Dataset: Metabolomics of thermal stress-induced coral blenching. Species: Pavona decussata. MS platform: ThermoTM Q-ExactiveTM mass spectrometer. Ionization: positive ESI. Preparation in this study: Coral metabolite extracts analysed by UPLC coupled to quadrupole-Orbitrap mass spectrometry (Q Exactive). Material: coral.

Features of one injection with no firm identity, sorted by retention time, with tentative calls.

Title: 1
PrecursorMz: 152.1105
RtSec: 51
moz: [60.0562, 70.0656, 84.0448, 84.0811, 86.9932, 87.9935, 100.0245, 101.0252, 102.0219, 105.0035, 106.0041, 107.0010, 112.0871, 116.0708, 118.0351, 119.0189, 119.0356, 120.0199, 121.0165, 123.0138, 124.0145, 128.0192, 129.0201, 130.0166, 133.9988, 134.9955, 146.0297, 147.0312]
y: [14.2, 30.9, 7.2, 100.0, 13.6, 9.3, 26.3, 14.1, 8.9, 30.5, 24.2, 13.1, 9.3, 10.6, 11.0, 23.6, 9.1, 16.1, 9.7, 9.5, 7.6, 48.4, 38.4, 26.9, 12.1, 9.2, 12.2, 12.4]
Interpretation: Unassigned.

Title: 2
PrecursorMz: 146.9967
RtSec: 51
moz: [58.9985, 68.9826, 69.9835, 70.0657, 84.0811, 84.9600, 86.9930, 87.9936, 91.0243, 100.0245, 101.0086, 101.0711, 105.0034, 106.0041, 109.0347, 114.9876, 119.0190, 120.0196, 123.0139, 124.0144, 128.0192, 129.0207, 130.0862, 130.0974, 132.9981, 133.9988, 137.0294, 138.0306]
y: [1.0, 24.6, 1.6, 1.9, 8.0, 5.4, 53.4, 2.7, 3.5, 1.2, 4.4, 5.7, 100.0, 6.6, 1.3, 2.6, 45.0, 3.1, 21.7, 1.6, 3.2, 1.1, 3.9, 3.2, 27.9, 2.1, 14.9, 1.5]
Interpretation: No annotation.

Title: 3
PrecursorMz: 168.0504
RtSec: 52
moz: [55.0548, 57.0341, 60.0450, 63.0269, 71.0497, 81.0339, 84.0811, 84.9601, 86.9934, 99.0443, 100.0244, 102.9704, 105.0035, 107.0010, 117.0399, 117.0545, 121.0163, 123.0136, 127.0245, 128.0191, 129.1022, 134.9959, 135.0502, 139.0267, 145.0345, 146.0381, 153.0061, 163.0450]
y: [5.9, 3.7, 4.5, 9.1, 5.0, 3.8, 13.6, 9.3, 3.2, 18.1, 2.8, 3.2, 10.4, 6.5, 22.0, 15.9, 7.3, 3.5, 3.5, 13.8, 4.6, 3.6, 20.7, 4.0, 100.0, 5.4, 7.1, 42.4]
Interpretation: Small ions: 117.0545 C5H9O3+, 99.0443 C5H7O2+.

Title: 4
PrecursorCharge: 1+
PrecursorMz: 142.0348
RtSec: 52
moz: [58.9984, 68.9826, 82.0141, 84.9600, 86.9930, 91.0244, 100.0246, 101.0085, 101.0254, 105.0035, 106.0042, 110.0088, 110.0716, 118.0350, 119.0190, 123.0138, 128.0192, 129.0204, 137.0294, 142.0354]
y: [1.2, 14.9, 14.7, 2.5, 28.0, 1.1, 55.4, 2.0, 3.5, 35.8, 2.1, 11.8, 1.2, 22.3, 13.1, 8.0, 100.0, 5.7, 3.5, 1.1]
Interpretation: Mass differences fit CH4O to 110.0088, C2H2O to 100.0246, C2H4O2 to 82.0141.

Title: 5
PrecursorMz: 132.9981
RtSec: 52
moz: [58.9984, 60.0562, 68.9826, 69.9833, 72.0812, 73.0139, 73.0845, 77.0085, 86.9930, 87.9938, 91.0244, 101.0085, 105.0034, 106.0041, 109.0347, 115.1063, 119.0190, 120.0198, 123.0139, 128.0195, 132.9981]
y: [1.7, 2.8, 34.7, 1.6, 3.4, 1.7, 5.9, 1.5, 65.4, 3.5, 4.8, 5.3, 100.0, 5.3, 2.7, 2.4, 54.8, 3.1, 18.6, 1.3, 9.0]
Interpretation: Probably not a sample metabolite as such: magnesium adduct ion, MgC2H5O5+. (p = 0.97)

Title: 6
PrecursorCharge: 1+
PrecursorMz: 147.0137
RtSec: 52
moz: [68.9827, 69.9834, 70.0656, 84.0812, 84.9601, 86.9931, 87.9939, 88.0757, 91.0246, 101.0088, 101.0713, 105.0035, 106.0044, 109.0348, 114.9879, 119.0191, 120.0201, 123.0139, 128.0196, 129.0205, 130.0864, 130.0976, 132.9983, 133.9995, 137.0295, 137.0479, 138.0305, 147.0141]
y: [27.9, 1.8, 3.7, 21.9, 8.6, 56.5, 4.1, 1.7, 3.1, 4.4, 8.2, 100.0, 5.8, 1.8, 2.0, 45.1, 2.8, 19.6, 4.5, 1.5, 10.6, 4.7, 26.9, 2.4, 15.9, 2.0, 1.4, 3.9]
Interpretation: Mass differences fit CO to 119.0191, C2H2O to 105.0035, C2H4O2 to 86.9931.

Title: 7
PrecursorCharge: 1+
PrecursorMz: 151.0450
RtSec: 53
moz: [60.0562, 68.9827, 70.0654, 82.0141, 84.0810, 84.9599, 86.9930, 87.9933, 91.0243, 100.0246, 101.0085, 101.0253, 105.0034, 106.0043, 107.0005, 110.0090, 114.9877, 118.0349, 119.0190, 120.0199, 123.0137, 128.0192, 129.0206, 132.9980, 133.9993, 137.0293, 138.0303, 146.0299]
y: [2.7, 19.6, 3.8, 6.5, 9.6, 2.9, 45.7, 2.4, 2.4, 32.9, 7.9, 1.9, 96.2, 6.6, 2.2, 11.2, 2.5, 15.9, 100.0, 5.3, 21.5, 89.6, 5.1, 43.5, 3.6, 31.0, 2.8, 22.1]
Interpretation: Mass differences fit C2H4 to 123.0137, CH4O to 119.0190, C2H6O to 105.0034.

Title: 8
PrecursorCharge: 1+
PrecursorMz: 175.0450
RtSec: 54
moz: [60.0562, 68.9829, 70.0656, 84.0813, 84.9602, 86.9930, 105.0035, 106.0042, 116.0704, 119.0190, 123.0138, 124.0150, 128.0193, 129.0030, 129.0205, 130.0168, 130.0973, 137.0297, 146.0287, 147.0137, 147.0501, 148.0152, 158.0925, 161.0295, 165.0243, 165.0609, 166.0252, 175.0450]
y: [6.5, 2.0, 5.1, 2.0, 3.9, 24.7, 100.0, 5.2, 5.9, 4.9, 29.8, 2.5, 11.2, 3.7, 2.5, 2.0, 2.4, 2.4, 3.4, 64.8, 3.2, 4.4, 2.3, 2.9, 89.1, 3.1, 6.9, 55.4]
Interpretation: Probably not a sample metabolite as such: magnesium adduct ion, MgC5H11O5+. (p = 0.83)

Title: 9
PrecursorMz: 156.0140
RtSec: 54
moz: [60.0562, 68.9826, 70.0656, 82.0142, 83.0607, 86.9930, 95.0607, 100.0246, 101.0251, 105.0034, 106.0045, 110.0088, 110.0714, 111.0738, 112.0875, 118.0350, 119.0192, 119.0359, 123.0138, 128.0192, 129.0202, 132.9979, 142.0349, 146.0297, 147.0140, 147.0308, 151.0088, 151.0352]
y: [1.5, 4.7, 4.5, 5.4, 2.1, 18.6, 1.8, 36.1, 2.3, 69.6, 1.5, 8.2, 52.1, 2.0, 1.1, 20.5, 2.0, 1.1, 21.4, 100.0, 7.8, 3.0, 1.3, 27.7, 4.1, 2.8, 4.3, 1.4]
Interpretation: Probably not a sample metabolite as such: magnesium adduct ion, MgC4H6NO4+. (p = 0.95)

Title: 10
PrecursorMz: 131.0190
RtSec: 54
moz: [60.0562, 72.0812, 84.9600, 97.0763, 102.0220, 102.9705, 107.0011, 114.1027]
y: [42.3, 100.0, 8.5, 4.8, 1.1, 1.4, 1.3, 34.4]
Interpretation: Unassigned.

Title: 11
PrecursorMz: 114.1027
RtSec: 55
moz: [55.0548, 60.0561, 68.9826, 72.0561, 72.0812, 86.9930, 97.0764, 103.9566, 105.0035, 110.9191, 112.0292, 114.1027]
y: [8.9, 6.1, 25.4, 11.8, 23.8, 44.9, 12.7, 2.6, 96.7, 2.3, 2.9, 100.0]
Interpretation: Tentative composition C5H12N3+. Some main peaks are unassigned, so the spectrum may be mixed.

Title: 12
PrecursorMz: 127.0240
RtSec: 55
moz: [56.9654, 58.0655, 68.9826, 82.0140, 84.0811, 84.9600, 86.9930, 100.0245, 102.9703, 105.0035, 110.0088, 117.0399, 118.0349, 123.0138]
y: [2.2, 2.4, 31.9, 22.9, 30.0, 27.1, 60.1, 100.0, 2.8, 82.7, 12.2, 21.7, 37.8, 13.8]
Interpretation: Probably not a sample metabolite as such: magnesium adduct ion, MgC4H7O3+. (p = 0.59)

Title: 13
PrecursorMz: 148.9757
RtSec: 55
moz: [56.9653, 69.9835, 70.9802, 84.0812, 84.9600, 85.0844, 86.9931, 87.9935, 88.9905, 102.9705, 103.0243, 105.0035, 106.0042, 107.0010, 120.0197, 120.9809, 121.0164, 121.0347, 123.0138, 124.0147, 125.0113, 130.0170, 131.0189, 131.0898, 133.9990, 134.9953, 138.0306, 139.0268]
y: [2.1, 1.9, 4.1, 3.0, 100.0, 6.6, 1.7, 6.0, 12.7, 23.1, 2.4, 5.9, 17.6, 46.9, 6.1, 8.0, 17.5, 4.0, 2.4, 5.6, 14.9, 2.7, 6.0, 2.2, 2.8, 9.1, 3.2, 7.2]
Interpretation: Likely metal adduct ion. (p = 0.63)

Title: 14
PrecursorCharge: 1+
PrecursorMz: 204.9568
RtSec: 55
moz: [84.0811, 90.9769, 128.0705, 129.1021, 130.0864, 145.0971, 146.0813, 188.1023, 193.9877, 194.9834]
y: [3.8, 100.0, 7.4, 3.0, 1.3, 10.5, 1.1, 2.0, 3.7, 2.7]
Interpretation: Unknown.

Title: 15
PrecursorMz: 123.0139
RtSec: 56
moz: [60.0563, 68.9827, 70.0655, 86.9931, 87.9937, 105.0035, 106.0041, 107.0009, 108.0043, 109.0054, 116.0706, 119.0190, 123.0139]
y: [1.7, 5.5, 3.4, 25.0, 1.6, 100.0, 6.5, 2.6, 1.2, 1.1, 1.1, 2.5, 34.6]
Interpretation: Probably not a sample metabolite as such: magnesium adduct ion, MgCH7O5+. (p = 0.62)
